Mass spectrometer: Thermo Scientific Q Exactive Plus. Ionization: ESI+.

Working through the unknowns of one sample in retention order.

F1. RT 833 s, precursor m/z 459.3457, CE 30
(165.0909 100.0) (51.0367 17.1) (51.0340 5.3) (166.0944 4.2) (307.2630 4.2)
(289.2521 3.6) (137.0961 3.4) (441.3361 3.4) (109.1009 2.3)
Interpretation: C29H47O4+; most likely C29H46O4 as [M+H]+. No structure assigned. Likely class: Prenol lipids. The spectrum may be mixed.
Peak assignments: m/z 165.0909 C10H13O2+; m/z 307.2630 C20H35O2+

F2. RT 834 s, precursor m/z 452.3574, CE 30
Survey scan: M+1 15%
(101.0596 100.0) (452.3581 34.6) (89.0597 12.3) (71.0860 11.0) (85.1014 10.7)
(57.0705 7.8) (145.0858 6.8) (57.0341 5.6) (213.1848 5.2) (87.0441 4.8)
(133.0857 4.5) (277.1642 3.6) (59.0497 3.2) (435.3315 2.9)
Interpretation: Ion formula probably C23H50NO7+. This spectrum alone may not be enough to confirm it.
Peak assignments: m/z 57.0341 C3H5O+; m/z 57.0705 C4H9+; m/z 71.0860 C5H11+; m/z 85.1014 C6H13+; m/z 87.0441 C4H7O2+; m/z 89.0597 C4H9O2+; m/z 101.0596 C5H9O2+; m/z 133.0857 C6H13O3+; m/z 145.0858 C7H13O3+; m/z 213.1848 C13H25O2+; m/z 452.3581 precursor

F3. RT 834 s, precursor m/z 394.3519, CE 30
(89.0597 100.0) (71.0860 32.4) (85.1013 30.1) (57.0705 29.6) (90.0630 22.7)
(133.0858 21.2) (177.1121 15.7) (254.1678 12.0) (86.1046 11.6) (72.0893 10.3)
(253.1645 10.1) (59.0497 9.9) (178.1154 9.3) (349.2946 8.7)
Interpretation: C21H48NO5+; most likely C21H44O5 as [M+NH4]+. No structure assigned. The spectrum may be mixed.
Peak assignments: m/z 57.0705 C4H9+; m/z 59.0497 C3H7O+; m/z 71.0860 C5H11+; m/z 85.1013 C6H13+; m/z 349.2946 C19H41O5+
Ranked candidates for C21H44O5 [M+NH4]+: 2-[2-[2-(2-tridecoxyethoxy)ethoxy]ethoxy]ethanol, CCCCCCCCCCCCCOCCOCCOCCOCCO, p=0.39; 1-[2-[2-[2-(2-hexoxyethoxy)ethoxy]ethoxy]ethoxy]heptane, CCCCCCCOCCOCCOCCOCCOCCCCCC, p=0.03; other, p=0.58

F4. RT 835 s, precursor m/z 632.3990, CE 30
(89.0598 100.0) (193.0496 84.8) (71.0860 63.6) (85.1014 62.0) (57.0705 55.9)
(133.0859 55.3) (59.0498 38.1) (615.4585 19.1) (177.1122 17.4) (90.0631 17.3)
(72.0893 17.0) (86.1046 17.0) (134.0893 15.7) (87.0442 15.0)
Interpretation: Low-mass fragments fit 133.0859 C6H13O3+, 89.0598 C4H9O2+, 87.0442 C4H7O2+, 85.1014 C6H13+, 71.0860 C5H11+, 59.0498 C3H7O+, 57.0705 C4H9+. The spectrum may be mixed.

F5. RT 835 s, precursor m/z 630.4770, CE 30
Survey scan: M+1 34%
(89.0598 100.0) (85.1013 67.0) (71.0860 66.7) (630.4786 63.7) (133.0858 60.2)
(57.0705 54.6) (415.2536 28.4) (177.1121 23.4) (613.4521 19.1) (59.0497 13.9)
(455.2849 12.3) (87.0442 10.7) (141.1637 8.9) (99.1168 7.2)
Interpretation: Tentatively CCCCCCCCCCCOCCOCCOCCOCCOCCOCCOCCOCCOCCOCCO or a related isomer (C31H64O11, [M+NH4]+).
Peak assignments: m/z 57.0705 C4H9+; m/z 59.0497 C3H7O+; m/z 71.0860 C5H11+; m/z 85.1013 C6H13+; m/z 87.0442 C4H7O2+; m/z 89.0598 C4H9O2+; m/z 99.1168 C7H15+; m/z 133.0858 C6H13O3+; m/z 141.1637 C10H21+; m/z 177.1121 C8H17O4+; m/z 415.2536 C18H39O10+; m/z 613.4521 C31H65O11+; m/z 630.4786 precursor
Ranked candidates for C31H64O11 [M+NH4]+: CCCCCCCCCCCOCCOCCOCCOCCOCCOCCOCCOCCOCCOCCO, p=0.58; other, p=0.42

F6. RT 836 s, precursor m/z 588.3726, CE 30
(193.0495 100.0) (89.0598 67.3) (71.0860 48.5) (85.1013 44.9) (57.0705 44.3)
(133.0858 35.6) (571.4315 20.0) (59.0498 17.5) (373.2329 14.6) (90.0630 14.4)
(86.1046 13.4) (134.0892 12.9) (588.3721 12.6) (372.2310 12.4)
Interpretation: Low-mass fragments fit 133.0858 C6H13O3+, 89.0598 C4H9O2+, 85.1013 C6H13+, 71.0860 C5H11+, 59.0498 C3H7O+, 57.0705 C4H9+. The spectrum may be mixed.

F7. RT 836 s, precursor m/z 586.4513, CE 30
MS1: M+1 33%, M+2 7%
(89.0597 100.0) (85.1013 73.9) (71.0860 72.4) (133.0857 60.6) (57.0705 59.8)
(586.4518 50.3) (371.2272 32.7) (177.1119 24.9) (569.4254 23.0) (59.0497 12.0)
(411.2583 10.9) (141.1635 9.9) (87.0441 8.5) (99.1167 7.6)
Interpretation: Tentatively CCCCCCCCCCCOCCOCCOCCOCCOCCOCCOCCOCCOCCO or a related isomer (C29H60O10, [M+NH4]+).
Peak assignments: m/z 57.0705 C4H9+; m/z 59.0497 C3H7O+; m/z 71.0860 C5H11+; m/z 85.1013 C6H13+; m/z 87.0441 C4H7O2+; m/z 89.0597 C4H9O2+; m/z 99.1167 C7H15+; m/z 133.0857 C6H13O3+; m/z 141.1635 C10H21+; m/z 177.1119 C8H17O4+; m/z 371.2272 C16H35O9+; m/z 569.4254 C29H61O10+; m/z 586.4518 precursor
Ranked candidates for C29H60O10 [M+NH4]+: CCCCCCCCCCCOCCOCCOCCOCCOCCOCCOCCOCCOCCO, p=0.60; other, p=0.40

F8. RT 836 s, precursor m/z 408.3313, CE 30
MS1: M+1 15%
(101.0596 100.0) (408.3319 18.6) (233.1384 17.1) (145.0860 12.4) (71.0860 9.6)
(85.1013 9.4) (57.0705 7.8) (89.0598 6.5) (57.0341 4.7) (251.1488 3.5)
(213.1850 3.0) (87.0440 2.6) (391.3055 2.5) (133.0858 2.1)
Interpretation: C21H46NO6+; most likely C21H42O6 as [M+NH4]+. No structure assigned.
Peak assignments: m/z 57.0341 C3H5O+; m/z 57.0705 C4H9+; m/z 71.0860 C5H11+; m/z 85.1013 C6H13+; m/z 101.0596 C5H9O2+; m/z 145.0860 C7H13O3+; m/z 408.3319 precursor

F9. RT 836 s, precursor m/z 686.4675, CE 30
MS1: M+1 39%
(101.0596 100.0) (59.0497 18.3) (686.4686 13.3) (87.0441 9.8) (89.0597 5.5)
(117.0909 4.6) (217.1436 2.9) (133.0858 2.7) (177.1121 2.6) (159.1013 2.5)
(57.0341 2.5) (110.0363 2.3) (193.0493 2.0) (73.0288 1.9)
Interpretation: Candidate ion formulas, none certain: C33H68NO13+ 0.59. If right, neutral C33H64O13, [M+NH4]+. If C33H68NO13+: assigned ions: 117.0909 C6H13O2+, 101.0596 C5H9O2+, 89.0597 C4H9O2+, 87.0441 C4H7O2+, 59.0497 C3H7O+.

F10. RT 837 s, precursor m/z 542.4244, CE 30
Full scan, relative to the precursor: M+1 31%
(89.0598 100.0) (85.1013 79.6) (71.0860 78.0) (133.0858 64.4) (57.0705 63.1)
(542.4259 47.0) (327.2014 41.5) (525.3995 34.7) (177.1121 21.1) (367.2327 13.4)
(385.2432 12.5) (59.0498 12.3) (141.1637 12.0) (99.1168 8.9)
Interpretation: Tentatively CCCCCCCCCCOCC(C)OCCOCCOCCOCCOCCOCCOCCO or a related isomer (C27H56O9, [M+NH4]+).
Peak assignments: m/z 57.0705 C4H9+; m/z 59.0498 C3H7O+; m/z 71.0860 C5H11+; m/z 85.1013 C6H13+; m/z 89.0598 C4H9O2+; m/z 99.1168 C7H15+; m/z 133.0858 C6H13O3+; m/z 141.1637 C10H21+; m/z 177.1121 C8H17O4+; m/z 327.2014 C14H31O8+; m/z 385.2432 C17H37O9+; m/z 525.3995 C27H57O9+; m/z 542.4259 precursor
Ranked candidates for C27H56O9 [M+NH4]+: CCCCCCCCCCOCC(C)OCCOCCOCCOCCOCCOCCOCCO, p=0.39; CCCCCCCCCCOCCCOCCOCCOCCOCCOCCOCCOCCO (in silico), p=0.04; CCCCCCCCCCCOCCOCCOCCOCCOCCOCCOCCOCCO, p=0.03; other, p=0.54

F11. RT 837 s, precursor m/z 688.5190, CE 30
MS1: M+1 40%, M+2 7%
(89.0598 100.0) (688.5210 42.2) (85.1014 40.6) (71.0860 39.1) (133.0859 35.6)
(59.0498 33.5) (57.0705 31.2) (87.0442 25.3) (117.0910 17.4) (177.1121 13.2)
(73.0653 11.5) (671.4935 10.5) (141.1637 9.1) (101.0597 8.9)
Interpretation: Tentatively CCCCCCCCCCCCOCCOCCOCCOCCOCCOCCOCCOCCOCCOCCOCCO or a related isomer (C34H70O12, [M+NH4]+).
Peak assignments: m/z 57.0705 C4H9+; m/z 59.0498 C3H7O+; m/z 71.0860 C5H11+; m/z 73.0653 C4H9O+; m/z 85.1014 C6H13+; m/z 87.0442 C4H7O2+; m/z 89.0598 C4H9O2+; m/z 101.0597 C5H9O2+; m/z 117.0910 C6H13O2+; m/z 133.0859 C6H13O3+; m/z 141.1637 C10H21+; m/z 177.1121 C8H17O4+; m/z 671.4935 C34H71O12+; m/z 688.5210 precursor
Ranked candidates for C34H70O12 [M+NH4]+: CCCCCCCCCCCCOCCOCCOCCOCCOCCOCCOCCOCCOCCOCCOCCO, p=0.54; other, p=0.46

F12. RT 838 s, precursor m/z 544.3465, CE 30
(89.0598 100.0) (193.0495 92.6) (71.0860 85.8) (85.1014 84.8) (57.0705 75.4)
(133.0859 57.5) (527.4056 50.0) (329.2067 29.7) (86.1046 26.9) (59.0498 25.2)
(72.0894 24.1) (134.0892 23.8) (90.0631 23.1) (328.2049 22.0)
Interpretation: Low-mass fragments fit 133.0859 C6H13O3+, 89.0598 C4H9O2+, 85.1014 C6H13+, 71.0860 C5H11+, 59.0498 C3H7O+, 57.0705 C4H9+. The spectrum may be mixed.

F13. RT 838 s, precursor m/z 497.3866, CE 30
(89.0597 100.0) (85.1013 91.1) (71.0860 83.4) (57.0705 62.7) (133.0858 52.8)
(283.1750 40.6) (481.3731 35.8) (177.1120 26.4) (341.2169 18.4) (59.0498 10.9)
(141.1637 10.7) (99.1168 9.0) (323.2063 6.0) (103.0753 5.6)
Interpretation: Low-mass fragments fit 141.1637 C10H21+, 133.0858 C6H13O3+, 103.0753 C5H11O2+, 99.1168 C7H15+, 89.0597 C4H9O2+, 85.1013 C6H13+, 71.0860 C5H11+, 59.0498 C3H7O+, 57.0705 C4H9+.

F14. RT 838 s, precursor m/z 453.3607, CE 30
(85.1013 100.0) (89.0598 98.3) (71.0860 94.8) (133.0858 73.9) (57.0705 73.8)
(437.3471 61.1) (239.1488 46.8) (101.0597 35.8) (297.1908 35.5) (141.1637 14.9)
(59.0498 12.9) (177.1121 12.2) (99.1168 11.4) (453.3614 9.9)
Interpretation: Low-mass fragments fit 141.1637 C10H21+, 133.0858 C6H13O3+, 101.0597 C5H9O2+, 99.1168 C7H15+, 89.0598 C4H9O2+, 85.1013 C6H13+, 71.0860 C5H11+, 59.0498 C3H7O+, 57.0705 C4H9+.

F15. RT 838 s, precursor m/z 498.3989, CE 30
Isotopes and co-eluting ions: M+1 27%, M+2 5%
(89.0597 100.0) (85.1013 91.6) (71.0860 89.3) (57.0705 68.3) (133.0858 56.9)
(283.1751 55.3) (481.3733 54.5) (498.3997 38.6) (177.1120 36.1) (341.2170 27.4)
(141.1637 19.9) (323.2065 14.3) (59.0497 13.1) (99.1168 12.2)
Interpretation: Tentatively CCCCCCCCCCCOCCOCCOCCOCCOCCOCCOCCO or a related isomer (C25H52O8, [M+NH4]+).
Peak assignments: m/z 57.0705 C4H9+; m/z 59.0497 C3H7O+; m/z 71.0860 C5H11+; m/z 85.1013 C6H13+; m/z 89.0597 C4H9O2+; m/z 99.1168 C7H15+; m/z 133.0858 C6H13O3+; m/z 141.1637 C10H21+; m/z 177.1120 C8H17O4+; m/z 283.1751 C12H27O7+; m/z 341.2170 C15H33O8+; m/z 481.3733 C25H53O8+; m/z 498.3997 precursor
Ranked candidates for C25H52O8 [M+NH4]+: CCCCCCCCCCOCC(C)OCCOCCOCCOCCOCCOCCO, p=0.30; CCCCCCCCCCCOCCOCCOCCOCCOCCOCCOCCO, p=0.12; other, p=0.58

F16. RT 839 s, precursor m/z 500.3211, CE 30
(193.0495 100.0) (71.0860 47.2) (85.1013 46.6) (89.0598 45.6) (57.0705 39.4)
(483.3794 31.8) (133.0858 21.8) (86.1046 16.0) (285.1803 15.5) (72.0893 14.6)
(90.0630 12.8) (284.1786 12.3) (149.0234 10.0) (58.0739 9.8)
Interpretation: Low-mass fragments fit 133.0858 C6H13O3+, 89.0598 C4H9O2+, 85.1013 C6H13+, 71.0860 C5H11+, 57.0705 C4H9+. The spectrum may be mixed.

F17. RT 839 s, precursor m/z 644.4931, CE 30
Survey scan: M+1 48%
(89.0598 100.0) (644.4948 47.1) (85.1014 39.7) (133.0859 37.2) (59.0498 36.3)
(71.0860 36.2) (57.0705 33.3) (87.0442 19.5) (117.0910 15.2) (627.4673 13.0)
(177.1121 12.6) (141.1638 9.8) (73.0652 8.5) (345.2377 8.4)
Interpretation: Tentatively CCCCCCCCCCCCOCCOCCOCCOCCOCCOCCOCCOCCOCCOCCO or a related isomer (C32H66O11, [M+NH4]+).
Peak assignments: m/z 57.0705 C4H9+; m/z 59.0498 C3H7O+; m/z 71.0860 C5H11+; m/z 73.0652 C4H9O+; m/z 85.1014 C6H13+; m/z 87.0442 C4H7O2+; m/z 89.0598 C4H9O2+; m/z 117.0910 C6H13O2+; m/z 133.0859 C6H13O3+; m/z 141.1638 C10H21+; m/z 177.1121 C8H17O4+; m/z 627.4673 C32H67O11+; m/z 644.4948 precursor
Ranked candidates for C32H66O11 [M+NH4]+: CCCCCCCCCCCCOCCOCCOCCOCCOCCOCCOCCOCCOCCOCCO, p=0.51; other, p=0.49

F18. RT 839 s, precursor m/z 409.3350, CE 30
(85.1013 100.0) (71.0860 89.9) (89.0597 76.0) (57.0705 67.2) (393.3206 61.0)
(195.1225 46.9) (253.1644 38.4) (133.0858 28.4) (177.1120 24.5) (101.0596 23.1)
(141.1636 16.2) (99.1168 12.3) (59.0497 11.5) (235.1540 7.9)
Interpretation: C21H46NO6+; most likely C21H42O6 as [M+NH4]+. No structure assigned. The selected precursor is its M+1 isotope peak.

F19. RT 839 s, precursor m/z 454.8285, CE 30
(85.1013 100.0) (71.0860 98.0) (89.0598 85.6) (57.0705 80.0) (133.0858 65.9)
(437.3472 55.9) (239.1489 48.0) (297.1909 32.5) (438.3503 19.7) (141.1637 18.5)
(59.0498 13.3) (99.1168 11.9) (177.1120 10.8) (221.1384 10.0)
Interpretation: Low-mass fragments fit 141.1637 C10H21+, 133.0858 C6H13O3+, 99.1168 C7H15+, 89.0598 C4H9O2+, 85.1013 C6H13+, 71.0860 C5H11+, 59.0498 C3H7O+, 57.0705 C4H9+. The spectrum may be mixed.

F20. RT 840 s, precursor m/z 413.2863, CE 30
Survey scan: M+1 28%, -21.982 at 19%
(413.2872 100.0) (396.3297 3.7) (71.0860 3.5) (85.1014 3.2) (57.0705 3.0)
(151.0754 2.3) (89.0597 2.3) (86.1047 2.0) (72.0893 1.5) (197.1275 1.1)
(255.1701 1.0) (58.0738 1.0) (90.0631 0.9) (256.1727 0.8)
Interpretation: C21H42NaO6+; most likely C21H42O6 as [M+Na]+. No structure assigned. Another ion of the same compound would help confirm this.
Peak assignments: m/z 57.0705 C4H9+; m/z 71.0860 C5H11+; m/z 85.1014 C6H13+; m/z 151.0754 C9H11O2+; m/z 413.2872 precursor

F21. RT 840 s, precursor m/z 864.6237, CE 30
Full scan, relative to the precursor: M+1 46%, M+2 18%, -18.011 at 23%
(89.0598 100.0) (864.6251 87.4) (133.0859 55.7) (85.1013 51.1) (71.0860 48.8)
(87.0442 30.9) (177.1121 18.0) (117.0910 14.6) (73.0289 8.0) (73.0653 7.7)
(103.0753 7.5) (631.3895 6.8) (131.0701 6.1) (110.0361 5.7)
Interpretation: C42H90NO16+; most likely C42H86O16 as [M+NH4]+. No structure assigned.
Peak assignments: m/z 71.0860 C5H11+; m/z 73.0289 C3H5O2+; m/z 73.0653 C4H9O+; m/z 85.1013 C6H13+; m/z 87.0442 C4H7O2+; m/z 89.0598 C4H9O2+; m/z 103.0753 C5H11O2+; m/z 117.0910 C6H13O2+; m/z 131.0701 C6H11O3+; m/z 133.0859 C6H13O3+; m/z 177.1121 C8H17O4+; m/z 864.6251 precursor
Ranked candidates for C42H86O16 [M+NH4]+: CCCCCCCCCCCCOCCOCCOCCOCCOCCOCCOCCOCCOCCOCCOCCOCCOCCOCCOCCO, p=0.30; other, p=0.70

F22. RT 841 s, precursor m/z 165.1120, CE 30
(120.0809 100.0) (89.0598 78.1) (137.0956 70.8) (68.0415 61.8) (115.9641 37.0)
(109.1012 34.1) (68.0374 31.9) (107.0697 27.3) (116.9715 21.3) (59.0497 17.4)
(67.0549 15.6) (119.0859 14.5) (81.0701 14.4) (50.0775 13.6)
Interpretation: Low-mass fragments fit 120.0809 C8H10N+, 107.0697 C4H11O3+, 89.0598 C4H9O2+, 59.0497 C3H7O+.

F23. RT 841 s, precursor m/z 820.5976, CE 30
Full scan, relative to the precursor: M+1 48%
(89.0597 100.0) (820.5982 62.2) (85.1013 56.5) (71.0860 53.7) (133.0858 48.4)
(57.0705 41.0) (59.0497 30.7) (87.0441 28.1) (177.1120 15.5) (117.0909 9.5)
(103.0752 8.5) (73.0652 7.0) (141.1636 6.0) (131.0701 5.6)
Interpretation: C40H86NO15+; most likely C40H82O15 as [M+NH4]+. No structure assigned.
Peak assignments: m/z 57.0705 C4H9+; m/z 59.0497 C3H7O+; m/z 71.0860 C5H11+; m/z 73.0652 C4H9O+; m/z 85.1013 C6H13+; m/z 87.0441 C4H7O2+; m/z 89.0597 C4H9O2+; m/z 103.0752 C5H11O2+; m/z 117.0909 C6H13O2+; m/z 131.0701 C6H11O3+; m/z 133.0858 C6H13O3+; m/z 141.1636 C10H21+; m/z 177.1120 C8H17O4+; m/z 820.5982 precursor
Ranked candidates for C40H82O15 [M+NH4]+: CCCCCCCCCCCCOCCOCCOCCOCCOCCOCCOCCOCCOCCOCCOCCOCCOCCOCCO, p=0.30; other, p=0.70

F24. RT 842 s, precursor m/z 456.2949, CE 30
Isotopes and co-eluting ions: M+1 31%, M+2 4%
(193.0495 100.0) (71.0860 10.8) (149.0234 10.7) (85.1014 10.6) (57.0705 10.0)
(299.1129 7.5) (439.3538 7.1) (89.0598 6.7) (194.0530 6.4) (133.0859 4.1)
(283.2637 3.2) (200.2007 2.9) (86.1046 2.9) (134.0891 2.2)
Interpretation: Low-mass fragments fit 89.0598 C4H9O2+, 85.1014 C6H13+, 71.0860 C5H11+, 57.0705 C4H9+.

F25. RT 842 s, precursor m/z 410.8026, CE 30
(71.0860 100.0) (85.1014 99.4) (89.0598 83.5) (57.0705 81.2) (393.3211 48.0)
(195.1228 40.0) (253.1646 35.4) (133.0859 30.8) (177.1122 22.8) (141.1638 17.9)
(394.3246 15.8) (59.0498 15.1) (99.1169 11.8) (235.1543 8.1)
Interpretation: Low-mass fragments fit 141.1638 C10H21+, 133.0859 C6H13O3+, 99.1169 C7H15+, 89.0598 C4H9O2+, 85.1014 C6H13+, 71.0860 C5H11+, 59.0498 C3H7O+, 57.0705 C4H9+. The spectrum may be mixed.

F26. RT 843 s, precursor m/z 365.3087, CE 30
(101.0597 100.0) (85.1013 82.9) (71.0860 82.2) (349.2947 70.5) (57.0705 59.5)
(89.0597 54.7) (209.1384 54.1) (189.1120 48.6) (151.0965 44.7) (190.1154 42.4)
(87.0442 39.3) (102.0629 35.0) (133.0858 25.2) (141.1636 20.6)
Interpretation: C19H42NO5+; most likely C19H38O5 as [M+NH4]+. No structure assigned. The selected precursor is its M+1 isotope peak.

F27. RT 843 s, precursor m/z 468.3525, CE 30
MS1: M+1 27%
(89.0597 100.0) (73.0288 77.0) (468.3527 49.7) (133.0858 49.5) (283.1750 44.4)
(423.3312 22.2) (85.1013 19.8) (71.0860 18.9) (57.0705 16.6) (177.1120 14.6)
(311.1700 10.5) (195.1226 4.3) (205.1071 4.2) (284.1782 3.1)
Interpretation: C23H50NO8+; most likely C23H46O8 as [M+NH4]+. No structure assigned.
Peak assignments: m/z 57.0705 C4H9+; m/z 71.0860 C5H11+; m/z 73.0288 C3H5O2+; m/z 85.1013 C6H13+; m/z 89.0597 C4H9O2+; m/z 133.0858 C6H13O3+; m/z 177.1120 C8H17O4+; m/z 195.1226 C8H19O5+; m/z 205.1071 C9H17O5+; m/z 283.1750 C12H27O7+; m/z 311.1700 C13H27O8+; m/z 423.3312 C22H47O7+; m/z 468.3527 precursor
Ranked candidates for C23H46O8 [M+NH4]+: CCCCCCCCCCOCCOCCOCCOCCOCCOCCOC=O (in silico), p=0.19; other, p=0.81

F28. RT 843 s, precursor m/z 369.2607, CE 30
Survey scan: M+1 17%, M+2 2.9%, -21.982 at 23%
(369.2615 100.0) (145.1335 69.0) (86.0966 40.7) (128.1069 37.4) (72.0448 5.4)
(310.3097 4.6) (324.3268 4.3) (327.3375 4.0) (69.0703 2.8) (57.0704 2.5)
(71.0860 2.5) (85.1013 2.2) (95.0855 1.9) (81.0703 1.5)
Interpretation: Low-mass fragments fit 145.1335 C7H17N2O+, 128.1069 C7H14NO+, 86.0966 C5H12N+, 72.0448 C3H6NO+. Candidate ion formulas, none certain: C17H33N6O3+ 0.31.

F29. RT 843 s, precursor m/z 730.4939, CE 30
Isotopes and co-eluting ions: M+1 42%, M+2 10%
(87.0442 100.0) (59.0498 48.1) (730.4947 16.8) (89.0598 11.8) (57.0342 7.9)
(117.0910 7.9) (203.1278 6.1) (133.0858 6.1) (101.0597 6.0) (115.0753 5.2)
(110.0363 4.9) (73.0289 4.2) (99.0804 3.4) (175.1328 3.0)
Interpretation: Ion formula probably C35H72NO14+.
Peak assignments: m/z 57.0342 C3H5O+; m/z 59.0498 C3H7O+; m/z 73.0289 C3H5O2+; m/z 87.0442 C4H7O2+; m/z 89.0598 C4H9O2+; m/z 101.0597 C5H9O2+; m/z 115.0753 C6H11O2+; m/z 117.0910 C6H13O2+; m/z 133.0858 C6H13O3+; m/z 203.1278 C10H19O4+; m/z 730.4947 precursor
